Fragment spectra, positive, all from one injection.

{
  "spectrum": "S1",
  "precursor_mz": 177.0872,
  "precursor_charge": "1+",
  "peak_list": {"60.0449": [1.000, "C2H6NO+ loss of C4H7NO3"],"74.0603": [0.907, "C3H8NO+ loss of C3H5NO3"],"118.0867": [0.241, "C5H12NO2+ loss of CHNO2"],"128.9510": 0.184,"159.0767": [0.167, "C6H11N2O3+ loss of H2O"],"146.9619": 0.151,"120.0659": [0.134, "C4H10NO3+ loss of C2H3NO"],"84.0448": [0.131, "C4H6NO+ loss of C2H7NO3"],"149.0124": 0.130,"90.0554": [0.122, "C3H8NO2+ loss of C3H5NO2"],"131.9747": 0.117,"113.9639": 0.102,"153.9563": 0.101,"177.0873": [0.094, "C6H13N2O4+ precursor"],"56.0499": [0.087, "C3H6N+ loss of C3H7NO4"],"131.0818": [0.070, "C5H11N2O2+ loss of CH2O2"],"102.0554": [0.068, "C4H8NO2+ loss of C2H5NO2"],"159.9696": 0.060,"114.9718": 0.053,"113.0712": [0.051, "C5H9N2O+ loss of CH2O2 + H2O"],"167.0235": 0.044}
}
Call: Tentatively H-ser-ala-oh, CC(NC(=O)C(N)CO)C(=O)O or a related isomer (C6H12N2O4, [M+H]+). RT 50 s.
Structure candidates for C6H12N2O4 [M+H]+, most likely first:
  H-ser-ala-oh, CC(NC(=O)C(N)CO)C(=O)O, p=56%
  none of these, p=44%

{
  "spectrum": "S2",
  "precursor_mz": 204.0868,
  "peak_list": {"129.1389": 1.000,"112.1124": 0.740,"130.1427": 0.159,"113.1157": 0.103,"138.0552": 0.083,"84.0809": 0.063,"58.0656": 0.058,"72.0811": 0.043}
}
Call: Ion formula probably C8H14NO5+. Some main peaks are unassigned, so the spectrum may be mixed. RT 50 s.

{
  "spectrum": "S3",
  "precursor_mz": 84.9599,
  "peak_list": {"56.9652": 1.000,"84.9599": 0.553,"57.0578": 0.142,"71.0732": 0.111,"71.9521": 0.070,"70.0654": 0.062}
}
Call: Likely inorganic or metal-containing ion. RT 51 s.

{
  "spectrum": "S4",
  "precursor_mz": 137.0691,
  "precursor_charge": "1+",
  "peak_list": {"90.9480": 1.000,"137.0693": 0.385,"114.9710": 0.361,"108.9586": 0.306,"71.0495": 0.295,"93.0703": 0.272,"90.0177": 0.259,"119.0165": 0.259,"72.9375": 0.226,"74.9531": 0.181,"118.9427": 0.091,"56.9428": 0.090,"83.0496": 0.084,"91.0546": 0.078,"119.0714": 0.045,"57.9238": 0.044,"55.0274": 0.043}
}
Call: No confident match or formula. RT 52 s.

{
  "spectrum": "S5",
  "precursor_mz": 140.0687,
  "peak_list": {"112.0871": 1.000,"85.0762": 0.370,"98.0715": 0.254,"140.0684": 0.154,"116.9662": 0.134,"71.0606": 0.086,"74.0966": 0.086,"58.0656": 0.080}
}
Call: Likely inorganic or metal-containing ion. A better scan would help confirm this. RT 54 s.

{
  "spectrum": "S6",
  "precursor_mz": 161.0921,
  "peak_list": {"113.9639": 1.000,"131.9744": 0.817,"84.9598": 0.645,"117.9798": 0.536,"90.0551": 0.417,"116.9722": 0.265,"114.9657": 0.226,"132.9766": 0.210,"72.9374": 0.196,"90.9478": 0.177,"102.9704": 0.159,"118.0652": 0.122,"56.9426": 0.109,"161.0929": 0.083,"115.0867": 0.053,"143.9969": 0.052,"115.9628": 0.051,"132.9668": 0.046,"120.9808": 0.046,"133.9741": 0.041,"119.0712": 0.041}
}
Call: Ion formula probably C6H13N2O3+. Another ion of the same compound would help confirm this. Some main peaks are unassigned, so the spectrum may be mixed. RT 54 s.

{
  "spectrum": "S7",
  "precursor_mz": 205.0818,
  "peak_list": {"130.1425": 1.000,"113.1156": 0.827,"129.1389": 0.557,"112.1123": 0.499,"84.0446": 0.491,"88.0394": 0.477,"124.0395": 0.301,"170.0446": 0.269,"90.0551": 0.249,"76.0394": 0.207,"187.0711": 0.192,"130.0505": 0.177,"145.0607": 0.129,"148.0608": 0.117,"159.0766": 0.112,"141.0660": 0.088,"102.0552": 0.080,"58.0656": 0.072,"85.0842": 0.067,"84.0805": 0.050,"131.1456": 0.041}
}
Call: Likely formula C7H12N2O5 ([M+H]+, ion C7H13N2O5+). Some main peaks are unassigned, so the spectrum may be mixed. RT 54 s.

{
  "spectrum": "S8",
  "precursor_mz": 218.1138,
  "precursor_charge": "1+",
  "peak_list": {"200.1036": [1.000, "C8H14N3O3+ loss of H2O"],"90.0553": [0.773, "C3H8NO2+ loss of C5H8N2O2"],"84.0447": [0.518, "C4H6NO+ loss of C4H10N2O3"],"83.0607": [0.395, "C4H7N2+ loss of C4H9NO4"],"201.0877": [0.386, "C8H13N2O4+ loss of NH3"],"155.0817": [0.190, "C7H11N2O2+ loss of CH5NO2"],"194.9437": 0.125,"190.9635": 0.061,"101.0714": [0.050, "C4H9N2O+ loss of C4H7NO3"],"154.0980": [0.049, "C7H12N3O+ loss of CH2O2 + H2O"],"172.9523": 0.044,"82.9453": 0.043}
}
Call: Tentatively H-Gln-Ala-OH, CC(NC(=O)C(N)CCC(N)=O)C(=O)O or a related isomer (C8H15N3O4, [M+H]+). Class: Carboxylic acids and derivatives. RT 55 s.
Structure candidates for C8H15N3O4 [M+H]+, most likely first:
  H-Gln-Ala-OH, CC(NC(=O)C(N)CCC(N)=O)C(=O)O, p=52%
  none of these, p=48%

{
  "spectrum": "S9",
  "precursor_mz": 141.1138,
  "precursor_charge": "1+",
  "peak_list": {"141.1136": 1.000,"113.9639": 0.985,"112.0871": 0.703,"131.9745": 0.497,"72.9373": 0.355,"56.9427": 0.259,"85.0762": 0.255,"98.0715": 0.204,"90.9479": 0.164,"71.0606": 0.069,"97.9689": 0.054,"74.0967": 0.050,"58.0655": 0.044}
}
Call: The ion is C6H13N4+. Some main peaks are unassigned, so the spectrum may be mixed. RT 56 s.

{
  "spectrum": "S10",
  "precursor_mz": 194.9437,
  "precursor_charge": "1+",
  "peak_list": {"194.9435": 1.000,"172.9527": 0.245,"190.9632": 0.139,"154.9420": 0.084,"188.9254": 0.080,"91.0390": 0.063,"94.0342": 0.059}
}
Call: Likely inorganic or metal-containing ion. RT 57 s.

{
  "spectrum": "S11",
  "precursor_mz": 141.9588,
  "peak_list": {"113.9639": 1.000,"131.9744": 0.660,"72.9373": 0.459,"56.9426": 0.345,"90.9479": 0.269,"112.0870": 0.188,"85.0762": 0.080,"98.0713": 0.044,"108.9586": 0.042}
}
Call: Likely inorganic or metal-containing ion. RT 57 s.

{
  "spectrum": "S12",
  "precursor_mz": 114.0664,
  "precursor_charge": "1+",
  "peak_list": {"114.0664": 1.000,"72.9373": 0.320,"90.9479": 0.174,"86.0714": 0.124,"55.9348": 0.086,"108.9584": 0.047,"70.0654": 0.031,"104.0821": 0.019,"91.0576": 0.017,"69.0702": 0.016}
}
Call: The ion is C4H8N3O+. Another ion of the same compound would help confirm this. RT 57 s.

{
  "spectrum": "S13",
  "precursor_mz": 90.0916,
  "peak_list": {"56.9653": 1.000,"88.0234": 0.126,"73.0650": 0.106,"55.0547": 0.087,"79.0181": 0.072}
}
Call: Ion formula probably C4H12NO+. Another ion of the same compound would help confirm this. Some main peaks are unassigned, so the spectrum may be mixed. RT 57 s.

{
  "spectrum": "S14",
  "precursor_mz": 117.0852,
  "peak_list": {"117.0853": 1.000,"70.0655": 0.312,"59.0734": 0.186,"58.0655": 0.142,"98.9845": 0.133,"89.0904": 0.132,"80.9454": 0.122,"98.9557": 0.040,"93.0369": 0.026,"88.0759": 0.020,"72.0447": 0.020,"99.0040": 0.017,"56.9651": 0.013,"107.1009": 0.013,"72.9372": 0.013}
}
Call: Neutral losses: CO to 89.0904. RT 58 s.

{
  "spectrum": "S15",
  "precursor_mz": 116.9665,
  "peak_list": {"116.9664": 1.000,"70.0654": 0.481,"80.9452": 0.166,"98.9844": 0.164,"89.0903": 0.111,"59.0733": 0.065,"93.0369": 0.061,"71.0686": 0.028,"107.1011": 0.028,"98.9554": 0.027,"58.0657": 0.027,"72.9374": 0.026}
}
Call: Likely inorganic or metal-containing ion. RT 58 s.

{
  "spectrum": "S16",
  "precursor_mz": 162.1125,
  "peak_list": {"162.1126": [1.000, "C7H16NO3+ precursor"],"103.0391": [0.195, "C4H7O3+ loss of C3H9N"],"60.0812": [0.154, "C3H10N+ loss of C4H6O3"],"84.9599": 0.102,"117.9799": 0.090,"102.0915": [0.051, "C5H12NO+ loss of C2H4O2"],"116.9728": 0.037,"139.9824": 0.033,"85.0285": [0.031, "C4H5O2+ loss of C3H11NO"],"102.9704": 0.025,"143.9971": 0.016,"132.9669": 0.011,"131.9739": 0.011}
}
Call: The ion is C7H16NO3+. A better scan would help confirm this. RT 59 s.

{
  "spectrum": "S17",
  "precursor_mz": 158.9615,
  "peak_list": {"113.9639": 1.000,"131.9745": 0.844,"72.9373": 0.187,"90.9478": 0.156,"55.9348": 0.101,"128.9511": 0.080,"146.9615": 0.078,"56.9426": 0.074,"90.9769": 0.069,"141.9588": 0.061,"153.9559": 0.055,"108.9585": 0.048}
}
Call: Likely inorganic or metal-containing ion. RT 59 s.

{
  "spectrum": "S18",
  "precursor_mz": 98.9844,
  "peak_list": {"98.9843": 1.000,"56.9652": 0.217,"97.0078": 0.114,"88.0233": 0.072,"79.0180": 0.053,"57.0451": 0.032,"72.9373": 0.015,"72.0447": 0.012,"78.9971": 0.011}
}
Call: Unknown. RT 60 s.

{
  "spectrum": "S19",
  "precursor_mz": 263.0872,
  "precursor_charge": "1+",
  "peak_list": {"148.0605": [1.000, "C5H10NO4+ loss of C4H5NO3"],"88.0395": [0.917, "C3H6NO2+ loss of C6H9NO5"],"185.0558": [0.790, "C7H9N2O4+ loss of C2H6O3"],"130.0503": [0.525, "C5H8NO3+ loss of C4H7NO4"],"102.0553": [0.285, "C4H8NO2+ loss of C5H7NO5"],"164.0342": [0.252, "C8H6NO3+ loss of CH9NO4"],"182.0448": [0.244, "C8H8NO4+ loss of CH7NO3"],"203.0666": [0.231, "C7H11N2O5+ loss of C2H4O2"],"84.0444": [0.216, "C4H6NO+ loss of C5H9NO6"],"136.0393": [0.185, "C7H6NO2+ loss of C2H9NO5"],"228.0504": [0.165, "C9H10NO6+ loss of H2O + NH3"],"70.0290": [0.072, "C3H4NO+ loss of C6H11NO6"],"217.0818": [0.070, "C8H13N2O5+ loss of CH2O2"],"199.0704": 0.068,"181.0612": [0.065, "C8H9N2O3+ loss of CH6O4"],"157.0606": [0.052, "C6H9N2O3+ loss of C3H6O4"]}
}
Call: Likely formula C9H14N2O7 ([M+H]+, ion C9H15N2O7+). RT 60 s.
Structure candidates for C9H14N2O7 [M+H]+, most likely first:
  Asp-Glu, NC(CC(=O)O)C(=O)NC(CCC(=O)O)C(=O)O, p=30%
  none of these, p=70%

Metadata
Run details: method: positive mode, data-dependent MS2, Q Exactive; run type: pooled QC
Project: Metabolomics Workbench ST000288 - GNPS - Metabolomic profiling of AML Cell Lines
